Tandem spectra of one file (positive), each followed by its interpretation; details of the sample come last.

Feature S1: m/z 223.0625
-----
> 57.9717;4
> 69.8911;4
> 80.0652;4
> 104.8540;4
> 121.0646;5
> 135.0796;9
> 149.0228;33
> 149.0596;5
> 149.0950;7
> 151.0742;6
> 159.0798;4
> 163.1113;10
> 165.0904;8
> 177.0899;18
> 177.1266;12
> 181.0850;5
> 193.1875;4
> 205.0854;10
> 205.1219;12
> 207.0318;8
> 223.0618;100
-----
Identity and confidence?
Likely calcium adduct ion: CaC10H15O3+. Estimated probability 0.53. Observed at 0.1 min.

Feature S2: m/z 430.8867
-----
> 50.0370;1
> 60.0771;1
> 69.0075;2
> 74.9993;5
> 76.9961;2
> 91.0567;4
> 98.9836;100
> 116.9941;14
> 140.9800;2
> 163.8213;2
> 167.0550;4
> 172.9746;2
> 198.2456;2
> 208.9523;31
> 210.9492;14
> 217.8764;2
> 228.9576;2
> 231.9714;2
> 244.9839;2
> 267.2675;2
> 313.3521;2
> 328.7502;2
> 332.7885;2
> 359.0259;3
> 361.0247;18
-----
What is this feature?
Likely inorganic or metal-containing ion. Estimated probability 0.80. Observed at 0.1 min.

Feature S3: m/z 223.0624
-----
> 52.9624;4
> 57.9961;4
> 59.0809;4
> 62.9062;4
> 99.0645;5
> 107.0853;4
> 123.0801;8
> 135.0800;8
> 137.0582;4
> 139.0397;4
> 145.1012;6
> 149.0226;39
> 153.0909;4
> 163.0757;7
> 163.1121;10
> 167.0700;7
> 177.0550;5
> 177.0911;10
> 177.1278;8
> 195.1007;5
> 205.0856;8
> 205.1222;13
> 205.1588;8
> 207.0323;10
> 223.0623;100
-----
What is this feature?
By mass alone: 107.0853 C8H11+. Observed at 0.3 min.

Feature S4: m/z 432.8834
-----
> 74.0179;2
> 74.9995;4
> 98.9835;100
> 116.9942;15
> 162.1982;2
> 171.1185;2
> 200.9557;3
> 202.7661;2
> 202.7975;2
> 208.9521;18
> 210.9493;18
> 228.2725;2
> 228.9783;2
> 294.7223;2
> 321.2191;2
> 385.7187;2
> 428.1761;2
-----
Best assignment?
Likely inorganic or metal-containing ion. Estimated probability 0.80. Observed at 0.3 min.

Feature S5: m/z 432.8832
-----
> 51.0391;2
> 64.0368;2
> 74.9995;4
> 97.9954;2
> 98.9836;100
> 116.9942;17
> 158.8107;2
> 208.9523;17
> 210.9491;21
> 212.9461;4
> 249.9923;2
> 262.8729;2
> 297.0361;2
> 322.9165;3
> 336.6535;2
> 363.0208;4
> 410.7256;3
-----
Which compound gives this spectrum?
Likely inorganic or metal-containing ion. Estimated probability 0.80. Observed at 0.3 min.

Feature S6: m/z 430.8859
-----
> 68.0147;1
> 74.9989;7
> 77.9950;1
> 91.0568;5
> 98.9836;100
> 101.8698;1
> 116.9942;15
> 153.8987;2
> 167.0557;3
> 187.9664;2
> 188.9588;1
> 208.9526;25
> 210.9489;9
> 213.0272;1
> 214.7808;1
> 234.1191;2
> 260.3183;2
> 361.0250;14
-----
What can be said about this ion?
Likely inorganic or metal-containing ion. Estimated probability 0.80. Observed at 0.4 min.

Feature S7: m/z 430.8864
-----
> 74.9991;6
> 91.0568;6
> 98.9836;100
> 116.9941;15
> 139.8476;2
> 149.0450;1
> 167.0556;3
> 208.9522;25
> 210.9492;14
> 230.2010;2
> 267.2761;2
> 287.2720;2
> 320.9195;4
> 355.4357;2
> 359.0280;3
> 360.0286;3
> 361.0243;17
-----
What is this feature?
Likely inorganic or metal-containing ion. Estimated probability 0.80. Observed at 0.5 min.

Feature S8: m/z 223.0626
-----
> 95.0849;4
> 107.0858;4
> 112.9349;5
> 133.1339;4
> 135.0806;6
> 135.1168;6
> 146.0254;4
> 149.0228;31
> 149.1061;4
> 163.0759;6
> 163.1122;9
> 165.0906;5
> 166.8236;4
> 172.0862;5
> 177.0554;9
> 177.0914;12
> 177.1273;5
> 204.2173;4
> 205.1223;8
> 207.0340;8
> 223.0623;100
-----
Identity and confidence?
By mass alone: 135.0806 C9H11O+, 107.0858 C8H11+, 95.0849 C7H11+. Observed at 0.6 min.

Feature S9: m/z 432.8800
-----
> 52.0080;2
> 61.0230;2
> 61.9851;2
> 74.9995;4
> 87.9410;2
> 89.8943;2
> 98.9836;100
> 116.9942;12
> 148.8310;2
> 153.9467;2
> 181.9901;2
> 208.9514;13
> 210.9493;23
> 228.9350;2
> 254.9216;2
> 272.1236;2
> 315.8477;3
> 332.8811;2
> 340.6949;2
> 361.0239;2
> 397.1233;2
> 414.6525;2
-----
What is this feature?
Likely inorganic or metal-containing ion. Estimated probability 0.80. Observed at 0.6 min.

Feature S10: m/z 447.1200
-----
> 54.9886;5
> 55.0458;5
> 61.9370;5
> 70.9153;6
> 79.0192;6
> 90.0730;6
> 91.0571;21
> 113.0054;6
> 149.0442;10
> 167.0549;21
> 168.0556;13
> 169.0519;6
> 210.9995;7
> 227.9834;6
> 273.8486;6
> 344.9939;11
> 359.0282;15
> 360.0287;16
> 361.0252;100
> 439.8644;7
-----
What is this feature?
Ranked ion formulas (unconfirmed): C21H23N2O7S+ (61% of fragment height). Observed at 0.6 min.

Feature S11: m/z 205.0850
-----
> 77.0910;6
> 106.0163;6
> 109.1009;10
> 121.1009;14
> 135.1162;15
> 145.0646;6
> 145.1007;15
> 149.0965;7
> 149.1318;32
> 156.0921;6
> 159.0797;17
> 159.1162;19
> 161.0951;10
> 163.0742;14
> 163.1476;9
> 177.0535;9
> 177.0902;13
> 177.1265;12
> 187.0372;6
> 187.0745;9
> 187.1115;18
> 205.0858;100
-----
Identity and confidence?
Best ion formula, uncertain: C12H13O3+. Observed at 0.7 min.

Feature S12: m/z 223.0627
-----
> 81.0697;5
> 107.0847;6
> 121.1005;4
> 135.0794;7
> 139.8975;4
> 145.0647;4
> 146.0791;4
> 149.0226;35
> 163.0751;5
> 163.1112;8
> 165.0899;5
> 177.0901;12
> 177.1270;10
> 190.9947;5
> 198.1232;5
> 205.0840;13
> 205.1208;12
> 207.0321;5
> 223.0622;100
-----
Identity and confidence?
Likely calcium adduct ion: CaC10H15O3+. Estimated probability 0.53. Observed at 0.8 min.

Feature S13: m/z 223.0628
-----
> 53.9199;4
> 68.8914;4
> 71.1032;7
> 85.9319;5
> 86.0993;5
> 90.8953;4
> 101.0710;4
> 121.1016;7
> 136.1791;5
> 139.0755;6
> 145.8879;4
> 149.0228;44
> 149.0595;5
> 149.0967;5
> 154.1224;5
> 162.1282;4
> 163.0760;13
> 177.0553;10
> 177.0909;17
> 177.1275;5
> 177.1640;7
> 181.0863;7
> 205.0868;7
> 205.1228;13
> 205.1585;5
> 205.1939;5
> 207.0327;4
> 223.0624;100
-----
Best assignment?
Unknown. Observed at 0.8 min.

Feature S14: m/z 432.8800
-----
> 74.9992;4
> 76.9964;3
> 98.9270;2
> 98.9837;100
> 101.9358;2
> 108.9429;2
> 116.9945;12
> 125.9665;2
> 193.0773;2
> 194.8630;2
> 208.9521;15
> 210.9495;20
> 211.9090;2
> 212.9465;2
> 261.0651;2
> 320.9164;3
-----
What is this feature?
Likely inorganic or metal-containing ion. Estimated probability 0.80. Observed at 0.8 min.

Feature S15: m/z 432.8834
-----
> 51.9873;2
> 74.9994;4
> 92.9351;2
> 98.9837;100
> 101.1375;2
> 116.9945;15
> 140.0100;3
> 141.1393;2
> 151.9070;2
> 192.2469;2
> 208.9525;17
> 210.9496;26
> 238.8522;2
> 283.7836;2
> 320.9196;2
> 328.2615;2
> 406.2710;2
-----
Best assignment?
Likely inorganic or metal-containing ion. Estimated probability 0.80. Observed at 0.9 min.

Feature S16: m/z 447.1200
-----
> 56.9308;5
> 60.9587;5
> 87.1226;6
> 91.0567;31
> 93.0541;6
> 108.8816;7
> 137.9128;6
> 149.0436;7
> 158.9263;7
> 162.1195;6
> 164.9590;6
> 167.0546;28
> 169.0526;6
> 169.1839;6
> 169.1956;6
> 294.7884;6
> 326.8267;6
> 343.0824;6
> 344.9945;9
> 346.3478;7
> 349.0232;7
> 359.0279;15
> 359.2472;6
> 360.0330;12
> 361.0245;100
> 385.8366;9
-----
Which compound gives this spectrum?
Ranked ion formulas (unconfirmed): C21H23N2O7S+ (51% of fragment height). By mass alone: 93.0541 C3H9O3+. Observed at 0.9 min.

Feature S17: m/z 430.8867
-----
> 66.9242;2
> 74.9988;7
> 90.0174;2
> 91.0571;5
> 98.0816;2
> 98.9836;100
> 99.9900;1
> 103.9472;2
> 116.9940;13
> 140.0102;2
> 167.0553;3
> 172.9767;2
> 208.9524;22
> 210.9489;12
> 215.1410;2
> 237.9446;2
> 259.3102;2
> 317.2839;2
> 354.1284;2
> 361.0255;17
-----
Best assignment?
Likely inorganic or metal-containing ion. Estimated probability 0.80. Observed at 0.9 min.

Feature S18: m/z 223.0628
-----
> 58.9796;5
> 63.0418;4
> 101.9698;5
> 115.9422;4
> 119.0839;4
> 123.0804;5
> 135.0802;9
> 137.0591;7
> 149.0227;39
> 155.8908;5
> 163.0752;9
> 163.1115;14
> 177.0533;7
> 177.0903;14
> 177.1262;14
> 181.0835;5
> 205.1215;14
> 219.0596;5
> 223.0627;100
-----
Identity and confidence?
By mass alone: 135.0802 C9H11O+. Observed at 1.0 min.

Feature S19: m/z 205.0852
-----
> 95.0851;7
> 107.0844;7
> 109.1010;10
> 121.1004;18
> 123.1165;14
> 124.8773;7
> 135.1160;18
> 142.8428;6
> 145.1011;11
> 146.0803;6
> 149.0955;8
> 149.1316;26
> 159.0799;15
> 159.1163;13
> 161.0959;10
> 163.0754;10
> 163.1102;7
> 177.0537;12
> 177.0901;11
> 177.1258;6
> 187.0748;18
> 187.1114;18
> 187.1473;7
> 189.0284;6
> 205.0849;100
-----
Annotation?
Best ion formula, uncertain: C12H13O3+. Observed at 1.0 min.

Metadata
Acquired on: LTQ Orbitrap Elite
Study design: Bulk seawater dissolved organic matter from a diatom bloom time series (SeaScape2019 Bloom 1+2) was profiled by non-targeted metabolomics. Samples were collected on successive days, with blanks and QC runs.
This injection: run type: blank
Dataset: IIN - SeaScape2019 Bloom1+2 Bulk Water Community Metabolome (DOM)
Tags: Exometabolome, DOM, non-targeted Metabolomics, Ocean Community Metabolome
